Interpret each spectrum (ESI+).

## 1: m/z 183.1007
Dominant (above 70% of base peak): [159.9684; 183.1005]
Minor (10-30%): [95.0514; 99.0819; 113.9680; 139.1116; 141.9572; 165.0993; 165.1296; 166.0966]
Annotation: Tentative composition C10H15O3+. A better scan would help confirm this. Some main peaks are unassigned, so the spectrum may be mixed. Observed at 226 s.

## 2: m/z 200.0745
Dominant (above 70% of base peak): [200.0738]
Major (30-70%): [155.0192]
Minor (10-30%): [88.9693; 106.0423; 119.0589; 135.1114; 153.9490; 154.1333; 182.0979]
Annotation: Composition C9H14NO2S+; not identified further. A better scan would help confirm this. Observed at 229 s.

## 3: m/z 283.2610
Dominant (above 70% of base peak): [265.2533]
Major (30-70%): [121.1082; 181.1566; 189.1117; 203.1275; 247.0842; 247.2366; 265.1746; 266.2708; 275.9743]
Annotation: Tentative composition C18H35O2+. Some main peaks are unassigned, so the spectrum may be mixed. Observed at 231 s.

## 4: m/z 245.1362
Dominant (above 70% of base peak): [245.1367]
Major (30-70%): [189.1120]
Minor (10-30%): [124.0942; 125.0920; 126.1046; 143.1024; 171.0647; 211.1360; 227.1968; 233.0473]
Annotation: Tentative composition C12H21O5+. Possibly formed in the source. Observed at 257 s.

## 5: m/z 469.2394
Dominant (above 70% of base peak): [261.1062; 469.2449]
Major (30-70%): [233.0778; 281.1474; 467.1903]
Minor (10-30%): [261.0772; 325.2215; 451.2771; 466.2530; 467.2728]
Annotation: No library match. No confident formula. Observed at 271 s.

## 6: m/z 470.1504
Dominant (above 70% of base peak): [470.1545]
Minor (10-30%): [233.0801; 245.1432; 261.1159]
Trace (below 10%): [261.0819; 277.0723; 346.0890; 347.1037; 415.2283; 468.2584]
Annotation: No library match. Tentative formulas, best first: C28H25NO4P+ (86% of fragment height). The first would be C28H24NO4P as [M+H]+. Observed at 275 s.

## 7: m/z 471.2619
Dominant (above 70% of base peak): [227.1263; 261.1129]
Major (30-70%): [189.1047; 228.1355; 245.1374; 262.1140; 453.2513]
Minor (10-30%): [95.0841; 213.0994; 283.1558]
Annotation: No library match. Tentative formulas, best first: C22H39N4O5S+ (100% of fragment height). Precursor loses H2O to 453.2513. Observed at 286 s.

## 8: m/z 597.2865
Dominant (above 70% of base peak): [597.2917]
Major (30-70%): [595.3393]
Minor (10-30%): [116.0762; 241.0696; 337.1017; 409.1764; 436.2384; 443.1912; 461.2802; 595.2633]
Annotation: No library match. No confident formula. Observed at 294 s.

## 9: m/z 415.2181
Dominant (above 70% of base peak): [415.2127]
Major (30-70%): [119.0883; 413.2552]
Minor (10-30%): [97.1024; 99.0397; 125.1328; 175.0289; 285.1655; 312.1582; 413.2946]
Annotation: Tentative composition C24H32ClN2O2+. A better scan would help confirm this. Some main peaks are unassigned, so the spectrum may be mixed. Observed at 314 s.

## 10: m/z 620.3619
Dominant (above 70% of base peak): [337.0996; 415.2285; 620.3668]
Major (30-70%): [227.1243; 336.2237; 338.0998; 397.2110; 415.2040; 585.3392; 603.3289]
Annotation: Tentative composition C30H54NO12+. Another ion of the same compound would help confirm this. Observed at 314 s.

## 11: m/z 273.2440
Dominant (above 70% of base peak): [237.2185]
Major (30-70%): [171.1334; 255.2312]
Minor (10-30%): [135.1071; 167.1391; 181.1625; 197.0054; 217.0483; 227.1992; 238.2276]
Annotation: Tentative composition C16H33O3+. Another ion of the same compound would help confirm this. Observed at 341 s.

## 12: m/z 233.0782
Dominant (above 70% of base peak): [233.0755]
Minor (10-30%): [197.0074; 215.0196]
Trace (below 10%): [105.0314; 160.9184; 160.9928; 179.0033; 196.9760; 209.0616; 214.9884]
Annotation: Tentative composition C11H14NaO4+. Another ion of the same compound would help confirm this. Observed at 356 s.

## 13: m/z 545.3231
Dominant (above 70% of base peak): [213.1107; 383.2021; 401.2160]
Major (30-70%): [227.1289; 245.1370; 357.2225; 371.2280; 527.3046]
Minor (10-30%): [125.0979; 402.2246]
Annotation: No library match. No confident formula. By mass alone: 125.0979 C8H13O+. Observed at 369 s.

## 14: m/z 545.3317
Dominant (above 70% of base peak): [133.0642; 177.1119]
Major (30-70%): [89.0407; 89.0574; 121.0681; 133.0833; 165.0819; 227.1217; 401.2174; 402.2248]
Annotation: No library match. No confident formula. Observed at 370 s.

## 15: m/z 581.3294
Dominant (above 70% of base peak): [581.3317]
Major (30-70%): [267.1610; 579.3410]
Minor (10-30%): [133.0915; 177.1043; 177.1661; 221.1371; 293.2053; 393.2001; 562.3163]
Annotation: Tentative composition C29H50NaO10+. Another ion of the same compound would help confirm this. Observed at 382 s.

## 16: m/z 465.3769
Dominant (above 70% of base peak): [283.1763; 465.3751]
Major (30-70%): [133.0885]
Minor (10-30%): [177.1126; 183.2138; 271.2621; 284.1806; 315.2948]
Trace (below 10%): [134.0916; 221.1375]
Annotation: C25H53O7+; most likely C25H52O7 as [M+H]+. No structure assigned. Estimated probability 0.73. Observed at 398 s.
Peaks:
  m/z 271.2621 C17H35O2+ loss of C8H18O5
  m/z 283.1763 C12H27O7+ loss of C13H26
  m/z 465.3751 precursor
Structure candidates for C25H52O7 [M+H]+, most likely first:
  CCCCCCCCCCCCCOCCOCCOCCOCCOCCOCCO, p=0.37
  CCCCCCCC(CCCCC)OCCOCCOCCOCCOCCOCCO, p=0.07
  CC(C)CCCCCCCCCCOCCOCCOCCOCCOCCOCCO, p=0.06
  CCCCCCC(CCCCC)COCCOCCOCCOCCOCCOCCO, p=0.06
  something else, p=0.44

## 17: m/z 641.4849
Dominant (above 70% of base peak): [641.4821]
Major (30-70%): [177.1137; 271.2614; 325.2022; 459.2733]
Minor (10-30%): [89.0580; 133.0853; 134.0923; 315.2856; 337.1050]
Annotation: Tentative composition C33H69O11+. Estimated probability 0.57. Observed at 401 s.
Peaks:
  m/z 89.0580 C4H9O2+
  m/z 133.0853 C6H13O3+
  m/z 177.1137 C8H17O4+
  m/z 271.2614 C17H35O2+
  m/z 315.2856 C19H39O3+
  m/z 325.2022 C18H29O5+
  m/z 641.4821 precursor
Structure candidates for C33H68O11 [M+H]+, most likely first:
  C13-Alcohol-10-ethoxylate, CCCCCCCCCCCCCOCCOCCOCCOCCOCCOCCOCCOCCOCCOCCO, p=0.18
  something else, p=0.82

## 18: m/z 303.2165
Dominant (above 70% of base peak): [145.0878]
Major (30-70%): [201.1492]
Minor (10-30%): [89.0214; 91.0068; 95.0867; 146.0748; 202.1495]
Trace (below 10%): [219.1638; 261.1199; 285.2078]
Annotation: Composition C16H31O5+; not identified further. A better scan would help confirm this. Some main peaks are unassigned, so the spectrum may be mixed. Observed at 403 s.

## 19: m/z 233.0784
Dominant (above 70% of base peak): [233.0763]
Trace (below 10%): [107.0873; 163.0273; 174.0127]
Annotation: Composition C11H14NaO4+; not identified further. Another ion of the same compound would help confirm this. Observed at 409 s.

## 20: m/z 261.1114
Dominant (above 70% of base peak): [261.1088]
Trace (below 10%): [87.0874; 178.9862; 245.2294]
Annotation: Composition C13H18NaO4+; not identified further. Another ion of the same compound would help confirm this. Observed at 415 s.

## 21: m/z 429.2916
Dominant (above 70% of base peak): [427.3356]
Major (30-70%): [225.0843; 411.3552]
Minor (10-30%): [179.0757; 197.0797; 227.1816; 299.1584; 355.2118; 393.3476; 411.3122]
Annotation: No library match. No confident formula. Observed at 427 s.

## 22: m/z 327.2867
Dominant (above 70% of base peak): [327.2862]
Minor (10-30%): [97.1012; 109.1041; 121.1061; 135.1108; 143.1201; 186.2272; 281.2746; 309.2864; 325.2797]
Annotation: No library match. No confident formula. By mass alone: 97.1012 C7H13+. Observed at 428 s.

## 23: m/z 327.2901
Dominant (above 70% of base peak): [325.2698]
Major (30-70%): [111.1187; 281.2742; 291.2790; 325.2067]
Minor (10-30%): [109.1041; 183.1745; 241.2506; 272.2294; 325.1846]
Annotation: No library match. No confident formula. By mass alone: 111.1187 C8H15+. Observed at 429 s.

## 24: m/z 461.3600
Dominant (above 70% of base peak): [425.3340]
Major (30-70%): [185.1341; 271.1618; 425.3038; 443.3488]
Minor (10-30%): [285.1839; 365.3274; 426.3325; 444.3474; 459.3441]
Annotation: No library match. No confident formula. Precursor loses H2O to 443.3488. Observed at 430 s.

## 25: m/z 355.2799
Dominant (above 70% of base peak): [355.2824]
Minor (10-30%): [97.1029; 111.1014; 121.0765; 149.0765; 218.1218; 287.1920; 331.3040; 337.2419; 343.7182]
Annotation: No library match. No confident formula. By mass alone: 97.1029 C7H13+. Observed at 438 s.

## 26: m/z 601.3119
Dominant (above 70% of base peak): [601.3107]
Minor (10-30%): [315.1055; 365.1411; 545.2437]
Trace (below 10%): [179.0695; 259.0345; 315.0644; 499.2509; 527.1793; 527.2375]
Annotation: Tentative composition C28H51NaO10P+. A better scan would help confirm this. Observed at 449 s.

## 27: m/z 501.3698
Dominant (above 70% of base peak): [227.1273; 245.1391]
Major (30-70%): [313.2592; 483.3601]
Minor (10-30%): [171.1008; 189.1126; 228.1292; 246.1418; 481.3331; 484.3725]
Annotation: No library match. Tentative formulas, best first: C27H53N2O4S+ (79% of fragment height). Precursor loses H2O to 483.3601. Observed at 465 s.

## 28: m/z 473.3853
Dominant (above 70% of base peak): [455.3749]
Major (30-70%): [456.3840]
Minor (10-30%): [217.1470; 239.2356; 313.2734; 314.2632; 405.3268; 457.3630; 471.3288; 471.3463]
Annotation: Composition C27H53O6+; not identified further. A better scan would help confirm this. Observed at 469 s.

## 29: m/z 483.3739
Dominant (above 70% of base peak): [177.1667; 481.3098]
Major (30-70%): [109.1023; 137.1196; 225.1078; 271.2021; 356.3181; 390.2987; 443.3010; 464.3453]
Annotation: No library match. No confident formula. By mass alone: 109.1023 C8H13+. Observed at 470 s.

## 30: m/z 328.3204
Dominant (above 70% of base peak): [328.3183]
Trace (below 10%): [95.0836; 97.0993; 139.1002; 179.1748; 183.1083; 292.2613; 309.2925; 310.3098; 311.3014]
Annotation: Tentative composition C20H42NO2+. Observed at 470 s.

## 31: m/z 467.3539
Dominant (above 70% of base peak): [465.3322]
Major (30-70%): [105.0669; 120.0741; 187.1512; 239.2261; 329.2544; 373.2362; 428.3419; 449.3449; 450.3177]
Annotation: Composition C31H47O3+; not identified further. Possibly formed in the source. Some main peaks are unassigned, so the spectrum may be mixed. Observed at 475 s.

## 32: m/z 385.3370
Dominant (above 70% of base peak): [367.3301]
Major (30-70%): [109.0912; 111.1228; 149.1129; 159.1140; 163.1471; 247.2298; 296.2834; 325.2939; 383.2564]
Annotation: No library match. Tentative formulas, best first: C22H45N2O3+ (47% of fragment height). Precursor loses H2O to 367.3301. Observed at 476 s.

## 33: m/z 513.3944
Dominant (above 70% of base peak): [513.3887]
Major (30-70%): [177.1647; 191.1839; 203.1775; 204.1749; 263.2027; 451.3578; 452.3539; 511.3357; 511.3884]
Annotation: Tentative composition C33H53O4+. A better scan would help confirm this. Some main peaks are unassigned, so the spectrum may be mixed. Observed at 483 s.

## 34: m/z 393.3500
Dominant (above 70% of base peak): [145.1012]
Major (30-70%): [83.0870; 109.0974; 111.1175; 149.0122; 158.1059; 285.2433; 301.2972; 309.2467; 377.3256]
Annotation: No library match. No confident formula. By mass alone: 111.1175 C8H15+, 83.0870 C6H11+. Observed at 483 s.

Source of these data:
Source given for the study: environmental samples
Instrument: maXis
Method: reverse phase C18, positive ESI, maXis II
Treatment: cadaver decomposition
Setting: semi-arid steppe facility
Material: soil swab near human cadaver
Data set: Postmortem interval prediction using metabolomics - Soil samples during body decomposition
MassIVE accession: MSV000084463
